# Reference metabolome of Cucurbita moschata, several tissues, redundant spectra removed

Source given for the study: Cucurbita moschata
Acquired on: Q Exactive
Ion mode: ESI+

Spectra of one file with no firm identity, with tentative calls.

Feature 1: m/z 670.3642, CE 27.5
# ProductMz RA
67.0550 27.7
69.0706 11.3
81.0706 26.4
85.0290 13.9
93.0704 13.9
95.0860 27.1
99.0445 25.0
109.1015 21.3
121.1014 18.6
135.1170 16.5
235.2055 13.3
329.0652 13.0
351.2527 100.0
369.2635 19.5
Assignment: Small ions: 135.1170 C10H15+, 121.1014 C9H13+, 109.1015 C8H13+, 99.0445 C5H7O2+, 95.0860 C7H11+, 93.0704 C7H9+, 85.0290 C4H5O2+, 81.0706 C6H9+.

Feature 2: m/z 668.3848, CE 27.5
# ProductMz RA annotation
61.0292 27.6 C2H5O2+
67.0550 72.6 C5H7+
69.0706 25.0 C5H9+
81.0706 99.0 C6H9+
85.0290 38.2 C4H5O2+
91.0395 29.3 C3H7O3+
93.0705 30.1 C7H9+
95.0860 81.7 C7H11+
109.1016 44.5 C8H13+
135.1171 25.2 C10H15+
163.0604 28.3 C6H11O5+
217.1952 87.2 C16H25+
235.2056 100.0 C16H27O+
309.2418 62.5
Assignment: Ion formula probably C31H58NO14+.

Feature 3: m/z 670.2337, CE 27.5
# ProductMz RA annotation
107.0495 100.0 C7H7O+
124.0394 32.5 C6H6NO2+
240.0864 35.5 C11H14NO5+
346.1283 4.3
402.1392 4.9
Assignment: Ion formula probably C30H40NO16+. Estimated probability 0.81.

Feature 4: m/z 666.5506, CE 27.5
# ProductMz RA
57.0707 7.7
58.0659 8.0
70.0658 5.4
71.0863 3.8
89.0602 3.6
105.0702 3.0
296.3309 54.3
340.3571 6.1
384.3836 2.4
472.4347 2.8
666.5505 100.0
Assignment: Small ions: 105.0702 C8H9+, 89.0602 C4H9O2+, 71.0863 C5H11+, 70.0658 C4H8N+.

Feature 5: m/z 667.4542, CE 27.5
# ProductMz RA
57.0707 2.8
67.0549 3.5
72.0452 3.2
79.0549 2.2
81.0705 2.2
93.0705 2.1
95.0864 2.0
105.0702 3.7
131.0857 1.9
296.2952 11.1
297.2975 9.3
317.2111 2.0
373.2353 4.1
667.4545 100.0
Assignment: Small ions: 131.0857 C10H11+, 105.0702 C8H9+, 93.0705 C7H9+, 81.0705 C6H9+, 79.0549 C6H7+, 67.0549 C5H7+.

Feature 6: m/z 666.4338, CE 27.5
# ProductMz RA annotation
60.0816 6.3 C3H10N+
86.0971 31.1 C5H12N+
105.0703 6.3 C8H9+
125.0001 20.4 C2H6O4P+
184.0734 100.0 C5H15NO4P+
666.4363 4.4 C33H65NO10P+ (precursor)
Assignment: Tentatively the lipid PC 25:1;O2 (C33H64NO10P, [M+H]+). Estimated probability 0.70.

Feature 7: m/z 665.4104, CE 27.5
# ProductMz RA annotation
57.0344 20.5 C3H5O+
57.0708 28.3 C4H9+
61.0293 56.5 C2H5O2+
69.0343 21.9 C4H5O+
71.0864 21.8 C5H11+
73.0292 19.8 C3H5O2+
81.0342 19.4 C5H5O+
85.0291 69.0 C4H5O2+
91.0396 31.2 C3H7O3+
95.0861 19.8 C7H11+
97.0289 57.5 C5H5O2+
127.0394 24.7 C6H7O3+
267.2687 15.9 C18H35O+
341.3051 100.0 C21H41O3+
Assignment: Ion formula probably C33H61O13+.

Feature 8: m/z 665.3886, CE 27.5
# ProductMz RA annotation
67.0550 100.0 C5H7+
79.0549 34.7 C6H7+
81.0341 49.1 C5H5O+
81.0705 52.0 C6H9+
91.0547 43.2 C7H7+
93.0703 33.6 C7H9+
95.0860 30.4 C7H11+
105.0702 40.1 C8H9+
107.0859 30.5 C8H11+
109.1014 65.3 C8H13+
119.0857 32.2 C9H11+
275.2004 54.2 C18H27O2+
503.3370 35.8 C30H47O6+ (C6H10O5 lost)
665.3882 28.8 C36H57O11+ (precursor)
Assignment: Ion formula probably C36H57O11+. Estimated probability 0.81.
